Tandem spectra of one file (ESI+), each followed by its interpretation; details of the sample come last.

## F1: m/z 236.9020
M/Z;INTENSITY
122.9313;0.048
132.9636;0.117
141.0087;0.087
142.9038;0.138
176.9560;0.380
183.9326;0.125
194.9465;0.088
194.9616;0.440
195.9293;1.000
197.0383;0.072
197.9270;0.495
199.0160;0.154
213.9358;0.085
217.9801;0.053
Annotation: Reads as inorganic or metal-containing ion. (p = 0.65). RT = 3.9 min

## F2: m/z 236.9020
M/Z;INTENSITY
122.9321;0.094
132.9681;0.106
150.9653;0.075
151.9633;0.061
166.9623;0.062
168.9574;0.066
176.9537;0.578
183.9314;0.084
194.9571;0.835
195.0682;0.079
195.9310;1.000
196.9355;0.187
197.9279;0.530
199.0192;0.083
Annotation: Reads as inorganic or metal-containing ion. (p = 0.65). RT = 3.9 min

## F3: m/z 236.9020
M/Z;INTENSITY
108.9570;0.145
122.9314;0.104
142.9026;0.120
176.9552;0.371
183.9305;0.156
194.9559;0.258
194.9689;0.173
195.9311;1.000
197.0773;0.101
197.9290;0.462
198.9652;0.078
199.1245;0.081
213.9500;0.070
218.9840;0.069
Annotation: Reads as inorganic or metal-containing ion. (p = 0.80). RT = 3.9 min

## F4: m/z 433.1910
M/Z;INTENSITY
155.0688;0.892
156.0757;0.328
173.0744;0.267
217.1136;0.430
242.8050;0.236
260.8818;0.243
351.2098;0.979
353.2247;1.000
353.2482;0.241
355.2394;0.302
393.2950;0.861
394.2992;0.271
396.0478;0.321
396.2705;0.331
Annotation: Precursor loses HPO3 to 353.2247. RT = 3.9 min

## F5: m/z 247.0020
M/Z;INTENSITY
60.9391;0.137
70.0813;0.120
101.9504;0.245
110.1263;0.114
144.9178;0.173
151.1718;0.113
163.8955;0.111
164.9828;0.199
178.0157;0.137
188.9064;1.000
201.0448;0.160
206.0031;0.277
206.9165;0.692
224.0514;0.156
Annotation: Reads as inorganic or metal-containing ion. (p = 0.65). RT = 3.9 min

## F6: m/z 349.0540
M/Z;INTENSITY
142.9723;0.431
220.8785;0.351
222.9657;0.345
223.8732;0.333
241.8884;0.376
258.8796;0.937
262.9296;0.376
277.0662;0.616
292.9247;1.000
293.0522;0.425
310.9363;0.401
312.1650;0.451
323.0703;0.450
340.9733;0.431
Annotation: Reads as inorganic or metal-containing ion. (p = 0.65). RT = 4.0 min

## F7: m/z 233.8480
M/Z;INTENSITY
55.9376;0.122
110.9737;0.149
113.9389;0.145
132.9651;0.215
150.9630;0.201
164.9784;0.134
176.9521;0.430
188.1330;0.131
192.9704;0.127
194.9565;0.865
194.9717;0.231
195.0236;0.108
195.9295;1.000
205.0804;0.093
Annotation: Reads as inorganic or metal-containing ion. (p = 0.65). RT = 4.0 min

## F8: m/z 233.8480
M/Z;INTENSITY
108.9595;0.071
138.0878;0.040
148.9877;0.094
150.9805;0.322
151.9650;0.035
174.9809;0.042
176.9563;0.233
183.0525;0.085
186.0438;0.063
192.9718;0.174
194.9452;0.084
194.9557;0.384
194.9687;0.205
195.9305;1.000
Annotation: Reads as inorganic or metal-containing ion. (p = 0.65). RT = 4.0 min

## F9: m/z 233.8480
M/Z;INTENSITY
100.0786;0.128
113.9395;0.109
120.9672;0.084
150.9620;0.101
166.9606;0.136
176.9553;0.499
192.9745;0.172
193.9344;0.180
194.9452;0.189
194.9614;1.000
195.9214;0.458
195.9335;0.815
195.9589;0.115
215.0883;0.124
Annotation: Reads as inorganic or metal-containing ion. (p = 0.65). RT = 4.0 min

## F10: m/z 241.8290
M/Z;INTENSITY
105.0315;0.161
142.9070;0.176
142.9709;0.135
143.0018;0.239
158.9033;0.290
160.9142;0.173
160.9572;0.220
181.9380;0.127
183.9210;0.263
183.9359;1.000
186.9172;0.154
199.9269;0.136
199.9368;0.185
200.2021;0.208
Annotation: Reads as inorganic or metal-containing ion. (p = 0.65). RT = 4.0 min

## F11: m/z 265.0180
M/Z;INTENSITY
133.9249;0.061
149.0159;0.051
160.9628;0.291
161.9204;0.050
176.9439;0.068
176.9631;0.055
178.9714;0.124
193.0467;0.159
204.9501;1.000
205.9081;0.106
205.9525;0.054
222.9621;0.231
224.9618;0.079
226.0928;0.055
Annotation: Reads as inorganic or metal-containing ion. (p = 0.65). RT = 4.1 min

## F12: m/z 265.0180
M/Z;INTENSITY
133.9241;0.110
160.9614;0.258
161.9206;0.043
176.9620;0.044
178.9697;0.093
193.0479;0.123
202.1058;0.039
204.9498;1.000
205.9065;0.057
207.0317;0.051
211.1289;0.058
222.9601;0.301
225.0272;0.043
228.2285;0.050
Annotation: Reads as inorganic or metal-containing ion. (p = 0.65). RT = 4.1 min

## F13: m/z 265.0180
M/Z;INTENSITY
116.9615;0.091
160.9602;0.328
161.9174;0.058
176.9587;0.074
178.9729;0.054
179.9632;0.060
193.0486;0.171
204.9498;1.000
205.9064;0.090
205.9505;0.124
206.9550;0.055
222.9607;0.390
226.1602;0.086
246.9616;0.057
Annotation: Reads as inorganic or metal-containing ion. (p = 0.65). RT = 4.1 min

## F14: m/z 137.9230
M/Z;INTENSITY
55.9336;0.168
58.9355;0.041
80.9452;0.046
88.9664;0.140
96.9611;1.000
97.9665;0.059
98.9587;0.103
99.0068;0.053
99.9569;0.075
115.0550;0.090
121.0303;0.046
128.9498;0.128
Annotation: Reads as inorganic or metal-containing ion. (p = 0.80). RT = 4.2 min

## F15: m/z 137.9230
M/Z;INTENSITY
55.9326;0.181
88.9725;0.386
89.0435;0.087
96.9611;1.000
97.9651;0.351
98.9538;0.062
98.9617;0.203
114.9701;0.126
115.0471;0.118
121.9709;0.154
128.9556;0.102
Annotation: Reads as inorganic or metal-containing ion. (p = 0.80). RT = 4.2 min

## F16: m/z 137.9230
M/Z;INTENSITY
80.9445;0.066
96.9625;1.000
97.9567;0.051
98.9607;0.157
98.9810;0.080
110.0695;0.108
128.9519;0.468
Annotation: Reads as inorganic or metal-containing ion. (p = 0.80). RT = 4.2 min

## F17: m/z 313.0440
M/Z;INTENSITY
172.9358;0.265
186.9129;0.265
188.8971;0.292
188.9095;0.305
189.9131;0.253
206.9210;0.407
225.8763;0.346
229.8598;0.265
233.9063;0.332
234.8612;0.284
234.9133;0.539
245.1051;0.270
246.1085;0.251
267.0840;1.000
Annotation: Reads as inorganic or metal-containing ion. (p = 0.65). RT = 4.2 min

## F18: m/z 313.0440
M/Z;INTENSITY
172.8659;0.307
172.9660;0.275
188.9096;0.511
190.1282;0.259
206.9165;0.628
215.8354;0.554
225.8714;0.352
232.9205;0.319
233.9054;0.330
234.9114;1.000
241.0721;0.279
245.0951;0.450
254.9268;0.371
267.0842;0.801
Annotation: Reads as inorganic or metal-containing ion. (p = 0.65). RT = 4.2 min

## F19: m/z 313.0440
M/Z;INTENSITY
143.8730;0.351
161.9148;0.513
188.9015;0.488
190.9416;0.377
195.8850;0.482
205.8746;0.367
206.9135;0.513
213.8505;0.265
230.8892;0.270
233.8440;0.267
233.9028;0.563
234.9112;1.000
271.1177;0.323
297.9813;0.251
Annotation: Reads as inorganic or metal-containing ion. (p = 0.65). RT = 4.2 min

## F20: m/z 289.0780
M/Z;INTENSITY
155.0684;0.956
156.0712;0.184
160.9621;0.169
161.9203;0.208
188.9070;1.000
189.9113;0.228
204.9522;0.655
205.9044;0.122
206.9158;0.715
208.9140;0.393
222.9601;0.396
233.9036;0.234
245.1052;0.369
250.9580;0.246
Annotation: Reads as inorganic or metal-containing ion. A better scan would help confirm this. (p = 0.78). RT = 4.2 min

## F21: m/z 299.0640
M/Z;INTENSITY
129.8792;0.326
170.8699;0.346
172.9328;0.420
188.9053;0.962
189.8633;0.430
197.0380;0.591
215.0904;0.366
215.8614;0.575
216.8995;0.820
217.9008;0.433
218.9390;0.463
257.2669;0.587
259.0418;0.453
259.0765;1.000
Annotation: Reads as inorganic or metal-containing ion. (p = 0.65). RT = 4.3 min

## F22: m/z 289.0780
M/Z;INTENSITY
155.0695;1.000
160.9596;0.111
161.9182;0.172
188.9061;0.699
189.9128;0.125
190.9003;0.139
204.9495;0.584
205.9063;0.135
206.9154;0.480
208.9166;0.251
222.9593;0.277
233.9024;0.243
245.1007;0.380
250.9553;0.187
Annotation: Reads as inorganic or metal-containing ion. A better scan would help confirm this. (p = 0.78). RT = 4.3 min

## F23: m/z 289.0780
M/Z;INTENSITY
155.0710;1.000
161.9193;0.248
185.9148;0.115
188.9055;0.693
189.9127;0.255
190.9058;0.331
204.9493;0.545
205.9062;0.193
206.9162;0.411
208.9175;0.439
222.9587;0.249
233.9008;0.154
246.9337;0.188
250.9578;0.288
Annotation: Reads as inorganic or metal-containing ion. A better scan would help confirm this. (p = 0.78). RT = 4.3 min

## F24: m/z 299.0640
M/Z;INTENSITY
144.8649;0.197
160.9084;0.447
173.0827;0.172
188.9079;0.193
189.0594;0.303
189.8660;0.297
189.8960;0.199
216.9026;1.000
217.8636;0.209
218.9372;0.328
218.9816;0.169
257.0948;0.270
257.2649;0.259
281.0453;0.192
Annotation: Reads as inorganic or metal-containing ion. (p = 0.65). RT = 4.3 min

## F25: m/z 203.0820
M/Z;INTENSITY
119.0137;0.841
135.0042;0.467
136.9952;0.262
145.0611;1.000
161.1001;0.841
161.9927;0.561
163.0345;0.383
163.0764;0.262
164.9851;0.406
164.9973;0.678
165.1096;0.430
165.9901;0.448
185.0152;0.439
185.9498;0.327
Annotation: Unknown. RT = 4.3 min

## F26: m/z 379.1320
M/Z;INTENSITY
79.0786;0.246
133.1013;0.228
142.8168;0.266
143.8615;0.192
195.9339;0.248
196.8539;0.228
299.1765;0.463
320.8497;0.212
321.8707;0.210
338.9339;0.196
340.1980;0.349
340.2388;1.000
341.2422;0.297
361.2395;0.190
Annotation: No confident match or formula. RT = 4.3 min

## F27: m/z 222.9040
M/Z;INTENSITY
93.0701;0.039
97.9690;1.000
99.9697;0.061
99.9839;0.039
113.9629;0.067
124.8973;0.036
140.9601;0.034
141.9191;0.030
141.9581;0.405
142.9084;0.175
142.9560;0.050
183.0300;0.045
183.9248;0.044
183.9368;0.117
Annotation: Reads as inorganic or metal-containing ion. (p = 0.80). RT = 4.3 min

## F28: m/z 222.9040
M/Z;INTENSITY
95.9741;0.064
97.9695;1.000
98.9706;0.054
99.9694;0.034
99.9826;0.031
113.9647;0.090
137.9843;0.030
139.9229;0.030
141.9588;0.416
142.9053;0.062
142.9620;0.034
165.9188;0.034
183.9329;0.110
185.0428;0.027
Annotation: Reads as inorganic or metal-containing ion. (p = 0.80). RT = 4.3 min

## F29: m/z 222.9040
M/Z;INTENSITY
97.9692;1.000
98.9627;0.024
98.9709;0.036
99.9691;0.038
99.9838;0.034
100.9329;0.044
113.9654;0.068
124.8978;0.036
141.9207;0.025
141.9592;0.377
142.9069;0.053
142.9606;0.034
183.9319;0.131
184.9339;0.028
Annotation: Reads as inorganic or metal-containing ion. (p = 0.80). RT = 4.3 min

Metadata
Species named by the depositors: Lecanicillium psalliotae
Instrument: Xevo TQ MS
Study design: Pure cultures of the hyperparasitic fungus Lecanicillium psalliotae were grown on different solid substrates (oats, brown rice, white rice, coffee) to compare their metabolite profiles. Runs include blanks and a pooled QC.
Strain: H35
Study: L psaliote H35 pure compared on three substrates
Tags: Hyperparasite fungi
MassIVE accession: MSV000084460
